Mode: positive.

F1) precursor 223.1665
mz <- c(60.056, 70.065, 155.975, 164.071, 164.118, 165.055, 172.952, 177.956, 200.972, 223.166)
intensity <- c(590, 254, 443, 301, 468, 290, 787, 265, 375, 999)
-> By mass alone: 164.118 C9H14N3+. RT 21 s.

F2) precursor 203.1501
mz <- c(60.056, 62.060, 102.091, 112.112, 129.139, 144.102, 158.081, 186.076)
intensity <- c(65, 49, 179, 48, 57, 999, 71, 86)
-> Ion C8H19N4O2+, likely [M+H]+ of C8H18N4O2; structure open. RT 20 s.
Ranked candidates for C8H18N4O2 [M+H]+: Arginine ethyl ester, CCOC(=O)C(N)CCCNC(=N)N: 46%; 5-(diaminomethylideneamino)-N-(2-hydroxyethyl)pentanamide, NC(N)=NCCCCC(=O)NCCO: 6%; none of these: 48%
Assigned peaks: 62.060 = C2H8NO+; 102.091 = C5H12NO+; 112.112 = C7H14N+ loss of CH5N3O2; 129.139 = C7H17N2+ loss of CH2N2O2; 144.102 = C7H14NO2+ loss of CH5N3

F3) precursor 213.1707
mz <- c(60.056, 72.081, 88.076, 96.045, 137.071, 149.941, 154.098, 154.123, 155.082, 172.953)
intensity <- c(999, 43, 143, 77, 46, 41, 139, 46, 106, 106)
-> Precursor loses C3H9N to 154.098. By mass alone: 154.098 C7H12N3O+, 96.045 C5H6NO+, 88.076 C4H10NO+. Ranked ion formulas (unconfirmed): C10H21N4O+ 0.42. RT 19 s.

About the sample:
Sample origin: Homo sapiens
Mass spectrometer: Q Exactive
Material: stool
Method: C18 RP UHPLC positive, Q Exactive
Treatment: stored in buffer
Data set: Neurogerm Core buffer-stored samples.
